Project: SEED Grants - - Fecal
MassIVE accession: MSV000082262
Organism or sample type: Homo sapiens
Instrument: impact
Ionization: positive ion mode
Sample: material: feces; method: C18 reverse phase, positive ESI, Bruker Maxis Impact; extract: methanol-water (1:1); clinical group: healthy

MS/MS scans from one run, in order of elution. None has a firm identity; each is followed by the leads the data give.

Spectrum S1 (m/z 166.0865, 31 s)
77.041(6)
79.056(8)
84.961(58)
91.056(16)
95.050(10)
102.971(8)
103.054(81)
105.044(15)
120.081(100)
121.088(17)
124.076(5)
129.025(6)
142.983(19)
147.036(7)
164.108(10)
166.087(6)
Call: Neutral losses: CH2O2 to 120.081. Main product ions: 124.076 C7H10NO+, 120.081 C8H10N+, 103.054 C8H7+, 95.050 C6H7O+. Likely Phenylalanine, NC(Cc1ccccc1)C(=O)O (C9H11NO2, [M+H]+). Likely class: Carboxylic acids and derivatives. (p = 0.90).
Structure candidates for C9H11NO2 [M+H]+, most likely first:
Phenylalanine, NC(Cc1ccccc1)C(=O)O, p=90%
not listed, p=10%

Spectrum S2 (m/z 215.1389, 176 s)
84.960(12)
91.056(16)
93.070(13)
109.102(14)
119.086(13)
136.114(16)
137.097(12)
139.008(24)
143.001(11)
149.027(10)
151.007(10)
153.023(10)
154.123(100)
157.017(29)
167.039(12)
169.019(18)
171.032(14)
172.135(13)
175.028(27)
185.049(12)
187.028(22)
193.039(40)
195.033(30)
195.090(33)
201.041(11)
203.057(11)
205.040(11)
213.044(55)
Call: Composition C10H19N2O3+; not identified further. A better scan would help confirm this. Much of the strong signal is not assigned to this ion.

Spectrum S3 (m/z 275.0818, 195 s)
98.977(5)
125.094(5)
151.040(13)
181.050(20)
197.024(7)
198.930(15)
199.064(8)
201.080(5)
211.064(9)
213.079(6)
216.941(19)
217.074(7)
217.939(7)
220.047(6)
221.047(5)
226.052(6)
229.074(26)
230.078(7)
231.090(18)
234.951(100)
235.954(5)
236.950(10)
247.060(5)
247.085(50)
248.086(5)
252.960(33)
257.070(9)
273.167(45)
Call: Neutral losses: CO to 247.085, CO2 to 231.090, CH2O2 to 229.074.

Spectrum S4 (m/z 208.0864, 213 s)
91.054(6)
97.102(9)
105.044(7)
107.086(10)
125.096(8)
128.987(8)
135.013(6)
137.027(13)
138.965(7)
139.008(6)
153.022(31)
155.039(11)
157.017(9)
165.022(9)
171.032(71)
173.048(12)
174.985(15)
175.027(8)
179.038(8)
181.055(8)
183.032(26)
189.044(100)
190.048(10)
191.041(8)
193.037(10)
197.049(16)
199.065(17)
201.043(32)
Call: Neutral losses: H2O + NH3 to 173.048.

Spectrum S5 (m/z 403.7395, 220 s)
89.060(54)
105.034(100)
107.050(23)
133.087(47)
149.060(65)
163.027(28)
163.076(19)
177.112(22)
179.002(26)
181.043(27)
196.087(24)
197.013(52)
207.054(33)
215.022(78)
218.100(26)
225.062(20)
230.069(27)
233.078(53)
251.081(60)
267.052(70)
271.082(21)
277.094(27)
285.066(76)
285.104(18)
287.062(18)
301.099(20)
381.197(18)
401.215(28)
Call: Small ions: 89.060 C4H9O2+. Possible markers: 89.060 (polyethylene glycol unit).

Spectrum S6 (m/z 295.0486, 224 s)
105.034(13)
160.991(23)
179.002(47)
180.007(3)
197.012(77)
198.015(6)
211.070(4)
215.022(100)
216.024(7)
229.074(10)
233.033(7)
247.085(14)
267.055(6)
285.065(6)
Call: Likely metal adduct ion. (p = 0.59)

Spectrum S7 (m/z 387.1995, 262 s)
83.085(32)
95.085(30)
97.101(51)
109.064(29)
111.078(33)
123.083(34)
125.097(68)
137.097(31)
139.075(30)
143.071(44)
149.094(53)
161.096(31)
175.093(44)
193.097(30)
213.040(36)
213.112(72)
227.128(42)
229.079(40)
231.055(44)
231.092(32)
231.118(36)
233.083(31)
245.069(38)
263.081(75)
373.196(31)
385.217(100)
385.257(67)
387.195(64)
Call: Small ions: 123.083 C8H11O+, 97.101 C7H13+, 83.085 C6H11+.

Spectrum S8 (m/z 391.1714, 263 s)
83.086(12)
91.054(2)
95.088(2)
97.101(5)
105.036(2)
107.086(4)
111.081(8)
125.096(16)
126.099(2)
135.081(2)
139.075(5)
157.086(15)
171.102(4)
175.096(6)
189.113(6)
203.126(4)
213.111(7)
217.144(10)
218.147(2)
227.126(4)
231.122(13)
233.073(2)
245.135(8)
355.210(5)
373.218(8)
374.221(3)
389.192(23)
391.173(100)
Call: Small ions: 97.101 C7H13+, 83.086 C6H11+.

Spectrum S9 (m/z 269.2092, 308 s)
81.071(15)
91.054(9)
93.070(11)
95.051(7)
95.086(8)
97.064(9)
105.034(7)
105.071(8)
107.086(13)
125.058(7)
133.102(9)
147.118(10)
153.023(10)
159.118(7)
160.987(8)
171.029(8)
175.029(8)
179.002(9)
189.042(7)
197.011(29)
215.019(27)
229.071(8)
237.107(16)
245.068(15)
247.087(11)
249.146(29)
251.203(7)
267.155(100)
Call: Small ions: 81.071 C6H9+.

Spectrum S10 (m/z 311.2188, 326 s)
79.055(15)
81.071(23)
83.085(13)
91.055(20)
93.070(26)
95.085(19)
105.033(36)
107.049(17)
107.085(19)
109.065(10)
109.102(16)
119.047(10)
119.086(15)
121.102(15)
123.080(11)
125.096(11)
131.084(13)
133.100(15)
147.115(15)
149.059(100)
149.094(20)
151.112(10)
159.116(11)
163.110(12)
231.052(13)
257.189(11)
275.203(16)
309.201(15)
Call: Neutral losses: 3 H2O to 257.189. Composition C18H31O4+; not identified further. A better scan would help confirm this. (p = 0.90)

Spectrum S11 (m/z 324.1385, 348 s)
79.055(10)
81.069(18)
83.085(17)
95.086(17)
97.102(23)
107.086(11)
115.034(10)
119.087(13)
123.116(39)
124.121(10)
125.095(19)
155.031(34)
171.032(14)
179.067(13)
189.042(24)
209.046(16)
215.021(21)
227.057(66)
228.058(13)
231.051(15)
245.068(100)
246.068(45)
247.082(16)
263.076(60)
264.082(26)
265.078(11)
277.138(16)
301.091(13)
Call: Ion formula probably C14H23NNaO6+. A better scan would help confirm this. (p = 0.67)

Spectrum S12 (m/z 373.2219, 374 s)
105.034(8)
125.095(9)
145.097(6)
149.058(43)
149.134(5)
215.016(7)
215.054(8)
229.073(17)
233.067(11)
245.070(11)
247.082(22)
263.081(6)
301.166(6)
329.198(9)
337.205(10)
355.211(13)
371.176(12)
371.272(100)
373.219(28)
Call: Neutral losses: H2O to 355.211. Small ions: 149.134 C11H17+.

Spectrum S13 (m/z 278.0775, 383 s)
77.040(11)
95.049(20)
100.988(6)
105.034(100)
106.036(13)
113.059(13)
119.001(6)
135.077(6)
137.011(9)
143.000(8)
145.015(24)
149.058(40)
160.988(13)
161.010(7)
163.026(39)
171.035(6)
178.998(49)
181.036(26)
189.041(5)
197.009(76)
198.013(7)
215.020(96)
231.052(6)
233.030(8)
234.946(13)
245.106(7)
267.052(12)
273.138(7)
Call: Formula candidates: C12H12N3O5+ (86% of fragment height).

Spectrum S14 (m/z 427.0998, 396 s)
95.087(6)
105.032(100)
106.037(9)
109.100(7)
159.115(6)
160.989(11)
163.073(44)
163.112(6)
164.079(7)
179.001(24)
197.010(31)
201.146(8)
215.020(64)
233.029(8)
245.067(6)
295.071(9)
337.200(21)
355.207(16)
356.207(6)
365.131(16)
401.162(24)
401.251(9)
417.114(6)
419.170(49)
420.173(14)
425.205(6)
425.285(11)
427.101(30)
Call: Small ions: 95.087 C7H11+.

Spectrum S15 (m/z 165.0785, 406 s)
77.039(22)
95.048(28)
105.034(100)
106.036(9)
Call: Formula candidates: C7H9N4O+ (76% of fragment height).
